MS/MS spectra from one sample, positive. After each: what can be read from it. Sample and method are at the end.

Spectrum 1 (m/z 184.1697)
86.060 11 "C4H8NO+ (loss of C7H14)" | 96.081 20 "C6H10N+ (loss of C5H12O)" | 96.089 12 | 98.097 17 "C6H12N+ (loss of C5H10O)" | 113.107 48 | 121.101 11 "C9H13+ (loss of C2H9NO)" | 141.139 15 | 149.133 12 "C11H17+ (loss of H2O + NH3)" | 156.139 100 "C9H18NO+ (loss of C2H4)" | 184.170 21 "precursor"
Call: C11H22NO+; most likely C11H21NO as [M+H]+. No structure assigned. (p = 0.83). RT 6.7 min.

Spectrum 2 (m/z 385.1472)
117.091 9 "C6H13O2+" | 118.094 5 | 175.133 3 "C9H19O3+" | 176.137 2 | 195.063 19 "C8H12NaO4+" | 213.074 29 "C8H14NaO5+" | 281.100 26 "C12H18NaO6+" | 299.110 24 "C12H20NaO7+ (loss of C4H6O2)" | 368.274 4 | 385.147 100 "precursor"
Call: Tentatively CC(O)CC(=O)OC(C)CC(=O)OC(C)CC(=O)OC(C)CC(=O)O or a related isomer (C16H26O9, [M+Na]+). Likely class: Carboxylic acids and derivatives. (p = 0.51). RT 6.3 min.
Possible structures for C16H26O9 [M+Na]+ (probability): CC(O)CC(=O)OC(C)CC(=O)OC(C)CC(=O)OC(C)CC(=O)O, p=0.40; something else, p=0.60

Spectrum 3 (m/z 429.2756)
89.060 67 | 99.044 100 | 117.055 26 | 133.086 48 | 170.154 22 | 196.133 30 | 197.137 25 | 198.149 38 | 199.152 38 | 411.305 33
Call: Fragments with one fitting formula: 170.154 C10H20NO+, 133.086 C6H13O3+, 117.055 C5H9O3+, 99.044 C5H7O2+, 89.060 C4H9O2+. No confident formula. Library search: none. RT 6.2 min.

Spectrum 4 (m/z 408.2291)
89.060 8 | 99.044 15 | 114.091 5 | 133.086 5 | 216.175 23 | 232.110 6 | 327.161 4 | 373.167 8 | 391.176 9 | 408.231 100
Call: Fragments with one fitting formula: 133.086 C6H13O3+, 114.091 C6H12NO+, 99.044 C5H7O2+, 89.060 C4H9O2+. No confident formula. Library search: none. RT 6.1 min.

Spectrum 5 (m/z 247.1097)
93.070 32 "C7H9+" | 95.049 100 "C6H7O+" | 99.044 22 "C5H7O2+" | 107.086 17 "C8H11+" | 133.101 32 "C10H13+" | 135.081 44 "C9H11O+" | 153.091 46 "C9H13O2+ (loss of C4H7K)" | 175.111 12 "C12H15O+ (loss of CH5KO)" | 189.128 10 "C13H17O+ (loss of H3KO)" | 193.123 11 "C12H17O2+ (loss of CH3K)"
Call: Best ion formula, uncertain: C13H20KO2+. Another ion of the same compound would help confirm this. (p = 0.58). RT 6.6 min.

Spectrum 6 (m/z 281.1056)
109.065 5 "C7H9O+" | 123.081 7 "C8H11O+" | 133.101 5 "C10H13+" | 221.060 7 | 223.075 6 | 235.134 5 | 236.084 100 "C13H15ClNO+ (loss of CH3NO)" | 238.100 70 "C13H17ClNO+ (loss of HNCO)" | 263.129 6 | 281.105 32 "precursor"
Call: Best ion formula, uncertain: C14H18ClN2O2+. (p = 0.78). RT 6.6 min.

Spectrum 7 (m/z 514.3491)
89.060 40 | 99.044 77 "C5H7O2+" | 114.092 42 "C6H12NO+" | 117.055 33 "C5H9O3+" | 129.091 26 "C7H13O2+" | 133.086 33 | 210.149 100 "C12H20NO2+" | 224.129 29 "C12H18NO3+" | 256.155 26 "C13H22NO4+" | 514.349 79 "precursor"
Call: Tentatively COC(=O)CCCCCNC(=O)CCCCCNC(=O)CCCCCNC(=O)CCCCC(=O)OC or a related isomer (C26H47N3O7, [M+H]+). Likely class: Fatty Acyls. (p = 0.51). RT 6.7 min.
Possible structures for C26H47N3O7 [M+H]+ (probability): COC(=O)CCCCCNC(=O)CCCCCNC(=O)CCCCCNC(=O)CCCCC(=O)OC, p=0.27; something else, p=0.73

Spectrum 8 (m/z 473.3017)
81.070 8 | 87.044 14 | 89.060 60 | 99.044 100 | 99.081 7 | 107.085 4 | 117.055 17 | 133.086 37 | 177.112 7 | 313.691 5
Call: Fragments with one fitting formula: 133.086 C6H13O3+, 117.055 C5H9O3+, 99.081 C6H11O+, 99.044 C5H7O2+, 89.060 C4H9O2+, 87.044 C4H7O2+, 81.070 C6H9+. Candidate ion formulas, none certain: C25H46O6P+ 0.09. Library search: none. RT 6.4 min.

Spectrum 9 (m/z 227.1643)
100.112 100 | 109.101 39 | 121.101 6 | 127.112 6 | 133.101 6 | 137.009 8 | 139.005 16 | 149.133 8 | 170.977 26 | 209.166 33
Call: C13H23O3+; most likely C13H22O3 as [M+H]+. No structure assigned. Much of the strong signal is not assigned to this ion. RT 6.9 min.

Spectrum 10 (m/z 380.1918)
87.044 100 "C4H7O2+" | 105.055 21 "C4H9O3+" | 155.070 88 "C8H11O3+" | 173.081 49 "C8H13O4+" | 191.092 34 "C8H15O5+" | 259.118 34 "C12H19O6+" | 277.128 14 "C12H21O7+" | 299.165 9 | 345.171 16 | 363.181 26
Call: [M+NH4]+ of C16H26O9; best candidate, uncertain: CC(O)CC(=O)OC(C)CC(=O)OC(C)CC(=O)OC(C)CC(=O)O. Likely class: Carboxylic acids and derivatives. (p = 0.70). RT 6.3 min.
Possible structures for C16H26O9 [M+NH4]+ (probability): CC(O)CC(=O)OC(C)CC(=O)OC(C)CC(=O)OC(C)CC(=O)O, p=0.70; something else, p=0.30

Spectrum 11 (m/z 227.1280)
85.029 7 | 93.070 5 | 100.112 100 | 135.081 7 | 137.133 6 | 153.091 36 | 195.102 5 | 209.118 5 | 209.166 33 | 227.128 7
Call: C12H19O4+; most likely C12H18O4 as [M+H]+. No structure assigned. Much of the strong signal is not assigned to this ion. RT 6.6 min.

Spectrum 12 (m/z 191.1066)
105.070 17 "C8H9+ (loss of C4H6O2)" | 109.065 51 "C7H9O+ (loss of C5H6O)" | 117.070 17 "C9H9+ (loss of C3H6O2)" | 131.086 11 "C10H11+ (loss of C2H4O2)" | 133.102 12 "C10H13+ (loss of C2H2O2)" | 145.101 55 "C11H13+ (loss of CH2O2)" | 147.117 12 "C11H15+ (loss of CO2)" | 173.060 100 | 173.096 13 "C12H13O+ (loss of H2O)" | 191.106 62 "precursor"
Call: Composition C12H15O2+; not identified further. (p = 1.00). RT 6.2 min.

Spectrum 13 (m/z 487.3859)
99.044 13 "C5H7O2+" | 170.154 24 "C10H20NO+" | 182.154 11 "C11H20NO+" | 198.149 62 "C11H20NO2+" | 210.149 60 "C12H20NO2+" | 228.159 13 "C12H22NO3+" | 245.187 16 "C12H25N2O3+" | 337.212 17 | 424.317 39 "C23H42N3O4+ (loss of C2H9NO)" | 442.328 100 "C23H44N3O5+ (loss of C2H7N)"
Call: C25H51N4O5+; most likely C25H47N3O5 as [M+NH4]+. No structure assigned. (p = 0.86). RT 6.4 min.

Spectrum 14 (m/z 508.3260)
80.055 11 | 87.044 23 "C4H7O2+" | 89.060 100 | 102.068 12 | 133.086 53 | 155.100 10 | 177.113 12 | 221.139 9 | 427.213 9 | 455.168 9
Call: Best ion formula, uncertain: C28H46NO7+. A better scan would help confirm this. (p = 0.69). RT 6.3 min.

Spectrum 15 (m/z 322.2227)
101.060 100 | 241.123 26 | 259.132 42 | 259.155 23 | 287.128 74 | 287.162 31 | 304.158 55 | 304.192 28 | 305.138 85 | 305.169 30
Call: Best ion formula, uncertain: C15H32NO6+. A better scan would help confirm this. RT 6.5 min.

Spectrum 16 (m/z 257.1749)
105.034 17 "C7H5O+" | 107.086 17 "C8H11+" | 109.101 100 "C8H13+" | 127.112 14 "C8H15O+" | 147.117 24 "C11H15+" | 165.128 18 "C11H17O+ (loss of C3H8O3)" | 189.127 13 "C13H17O+ (loss of CH8O3)" | 199.052 48 | 207.138 33 "C13H19O2+ (loss of CH6O2)" | 239.164 18 "C14H23O3+ (loss of H2O)"
Call: C14H25O4+; most likely C14H24O4 as [M+H]+. No structure assigned. (p = 0.90). RT 6.9 min.

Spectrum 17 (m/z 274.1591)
109.101 54 "C8H13+" | 127.112 9 | 131.086 100 "C10H11+" | 144.081 62 "C10H10N+" | 147.117 14 "C11H15+" | 165.128 15 | 207.138 40 | 225.149 25 | 239.164 19 | 274.159 55 "precursor"
Call: C20H20N+; most likely C20H19N as [M+H]+. No structure assigned. (p = 0.88). RT 6.9 min.

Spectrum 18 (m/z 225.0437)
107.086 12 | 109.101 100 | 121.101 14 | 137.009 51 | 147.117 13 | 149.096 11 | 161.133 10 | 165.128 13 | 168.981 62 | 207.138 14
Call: Precursor loses C4H8 to 168.981. No confident formula. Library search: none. RT 6.9 min.

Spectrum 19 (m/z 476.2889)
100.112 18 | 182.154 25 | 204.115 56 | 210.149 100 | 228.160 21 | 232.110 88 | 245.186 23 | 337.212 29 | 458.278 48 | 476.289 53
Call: Precursor loses H2O to 458.278. Fragments with one fitting formula: 100.112 C6H14N+. Candidate ion formulas, none certain: C27H39N3NaO3+ 0.26. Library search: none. RT 6.4 min.

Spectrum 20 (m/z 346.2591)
85.029 14 "C4H5O2+" | 125.096 27 "C8H13O+" | 133.101 14 "C10H13+" | 151.112 13 "C10H15O+" | 169.122 28 "C10H17O2+" | 197.118 14 | 233.155 19 | 235.091 20 | 251.165 100 "C15H23O3+ (loss of C3H13NO2)" | 283.190 15 "C16H27O4+ (loss of C2H9NO)"
Call: C18H36NO5+; most likely C18H32O5 as [M+NH4]+. No structure assigned. (p = 0.81). RT 6.7 min.

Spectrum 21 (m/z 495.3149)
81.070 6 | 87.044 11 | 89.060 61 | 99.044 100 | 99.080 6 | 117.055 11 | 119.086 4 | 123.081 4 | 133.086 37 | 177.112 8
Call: Fragments with one fitting formula: 133.086 C6H13O3+, 117.055 C5H9O3+, 99.080 C6H11O+, 99.044 C5H7O2+, 89.060 C4H9O2+, 87.044 C4H7O2+, 81.070 C6H9+. No confident formula. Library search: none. RT 6.5 min.

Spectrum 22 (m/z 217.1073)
83.049 15 "C5H7O+" | 101.060 23 "C5H9O2+" | 111.044 58 "C6H7O2+" | 129.055 25 "C6H9O3+ (loss of C4H8O2)" | 155.070 100 "C8H11O3+ (loss of C2H6O2)" | 157.142 39 | 173.081 93 "C8H13O4+ (loss of C2H4O)" | 185.137 75 | 199.096 12 "C10H15O4+ (loss of H2O)" | 217.107 71 "precursor"
Call: Tentatively Lactone G (AA-DEG), O=C1CCCCC(=O)OCCOCCO1 or a related isomer (C10H16O5, [M+H]+). (p = 0.59). RT 6.7 min.
Possible structures for C10H16O5 [M+H]+ (probability): Lactone G (AA-DEG), O=C1CCCCC(=O)OCCOCCO1, p=0.41; something else, p=0.59

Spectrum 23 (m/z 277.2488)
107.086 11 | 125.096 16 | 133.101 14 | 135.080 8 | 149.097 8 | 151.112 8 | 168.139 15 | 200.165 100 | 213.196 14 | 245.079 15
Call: Candidate ion formulas, none certain: C14H33N2O3+ 0.29. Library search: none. RT 6.9 min.

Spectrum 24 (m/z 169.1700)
81.070 2 | 86.097 84 "C5H12N+ (loss of C5H9N)" | 93.070 5 | 111.081 16 | 113.107 8 "C6H13N2+ (loss of C4H8)" | 124.112 2 | 125.107 4 "C7H13N2+ (loss of C3H8)" | 128.019 2 | 146.030 4 | 169.170 100 "precursor"
Call: C10H21N2+; most likely C10H20N2 as [M+H]+. No structure assigned. (p = 0.86). RT 6.5 min.

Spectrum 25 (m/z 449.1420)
95.049 1 "C6H7O+" | 149.024 2 "C8H5O3+" | 155.071 1 "C8H11O3+" | 173.081 1 "C8H13O4+" | 193.050 13 "C10H9O4+" | 215.032 12 "C10H8NaO4+" | 277.069 6 "C12H14NaO6+" | 281.102 5 "C14H17O6+" | 283.115 8 "C12H20NaO6+" | 449.142 100 "precursor"
Call: C20H26NaO10+; most likely C20H26O10 as [M+Na]+. No structure assigned. (p = 0.85). RT 6.9 min.
Possible structures for C20H26O10 [M+Na]+ (probability): O=C(O)CCCCC(=O)OCCOCCOCCOC(=O)c1ccc(C(=O)O)cc1 (in silico), p=0.12; something else, p=0.88

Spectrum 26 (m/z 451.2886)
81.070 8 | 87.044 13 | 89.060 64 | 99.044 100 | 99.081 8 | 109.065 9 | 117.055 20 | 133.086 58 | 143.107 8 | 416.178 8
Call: Fragments with one fitting formula: 143.107 C8H15O2+, 133.086 C6H13O3+, 117.055 C5H9O3+, 109.065 C7H9O+, 99.081 C6H11O+, 99.044 C5H7O2+, 89.060 C4H9O2+, 87.044 C4H7O2+, 81.070 C6H9+. No confident formula. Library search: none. RT 6.4 min.

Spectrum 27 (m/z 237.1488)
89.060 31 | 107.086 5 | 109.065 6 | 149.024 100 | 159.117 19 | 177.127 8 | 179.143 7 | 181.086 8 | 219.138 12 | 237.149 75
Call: C14H21O3+; most likely C14H20O3 as [M+H]+. No structure assigned. RT 6.7 min.

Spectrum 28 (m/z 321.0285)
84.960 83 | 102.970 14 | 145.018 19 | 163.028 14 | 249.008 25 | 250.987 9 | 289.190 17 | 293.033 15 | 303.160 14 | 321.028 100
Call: Precursor loses CO to 293.033. No confident formula. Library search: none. RT 6.7 min.

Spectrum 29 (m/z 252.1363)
79.055 7 "C6H7+" | 107.086 53 "C8H11+" | 109.065 9 "C7H9O+" | 121.101 10 "C9H13+" | 127.031 6 "C7H8Cl+" | 131.086 21 "C10H11+" | 149.096 58 | 167.107 82 | 185.073 15 "C10H14ClO+ (loss of CH9NO2)" | 203.084 100 "C10H16ClO2+ (loss of CH7NO)"
Call: Best ion formula, uncertain: C11H23ClNO3+. (p = 0.67). RT 6.9 min.

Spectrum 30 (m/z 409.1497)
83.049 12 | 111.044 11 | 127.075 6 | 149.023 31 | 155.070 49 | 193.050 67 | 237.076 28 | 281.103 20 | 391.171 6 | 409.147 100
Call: Candidate ion formulas, none certain: C20H25O9+ 0.82. The first would be C20H24O9 as [M+H]+. Under C20H25O9+: main product ions: 281.103 C14H17O6+, 237.076 C12H13O5+, 193.050 C10H9O4+, 155.070 C8H11O3+, 149.023 C8H5O3+, 127.075 C7H11O2+, 111.044 C6H7O2+, 83.049 C5H7O+. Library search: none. RT 6.8 min.

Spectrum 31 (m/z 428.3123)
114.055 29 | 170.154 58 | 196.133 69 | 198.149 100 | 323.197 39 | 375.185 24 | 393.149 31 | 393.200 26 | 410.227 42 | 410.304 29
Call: C22H42N3O5+; most likely C22H41N3O5 as [M+H]+. No structure assigned. RT 6.2 min.

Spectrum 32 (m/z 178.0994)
81.070 6 "C6H9+ (loss of C2H8ClNO)" | 83.086 38 "C6H11+ (loss of C2H6ClNO)" | 86.060 9 "C4H8NO+ (loss of C4H9Cl)" | 97.101 64 "C7H13+ (loss of CH4ClNO)" | 100.076 7 "C5H10NO+ (loss of C3H7Cl)" | 100.112 9 "C6H14N+ (loss of C2H3ClO)" | 107.086 9 | 125.096 30 | 142.123 8 "C8H16NO+ (loss of HCl)" | 178.100 100 "precursor"
Call: [M+H]+ of C8H16ClNO; best candidate, uncertain: 8-chlorooctanamide, NC(=O)CCCCCCCCl. Likely class: Fatty Acyls. (p = 0.64). RT 6.8 min.
Possible structures for C8H16ClNO [M+H]+ (probability): 8-chlorooctanamide, NC(=O)CCCCCCCCl, p=0.64; something else, p=0.36

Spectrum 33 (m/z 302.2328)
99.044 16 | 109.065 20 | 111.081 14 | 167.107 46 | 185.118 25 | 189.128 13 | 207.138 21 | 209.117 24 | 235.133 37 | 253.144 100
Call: Best ion formula, uncertain: C16H32NO4+. A better scan would help confirm this. Much of the strong signal is not assigned to this ion. RT 6.9 min.

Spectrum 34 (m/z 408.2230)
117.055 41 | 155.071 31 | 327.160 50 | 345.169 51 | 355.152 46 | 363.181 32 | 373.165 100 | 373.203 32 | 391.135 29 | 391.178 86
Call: Composition C18H34NO9+; not identified further. A better scan would help confirm this. Much of the strong signal is not assigned to this ion. RT 6.3 min.

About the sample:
Source given for the study: environmental samples
MS platform: Q Exactive
Study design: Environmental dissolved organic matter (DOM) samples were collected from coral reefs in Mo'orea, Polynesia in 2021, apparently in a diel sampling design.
Material: reef water dissolved organic matter
Setting: coral reef
Dataset: Moorea2021 Diel PearlJam Recharge
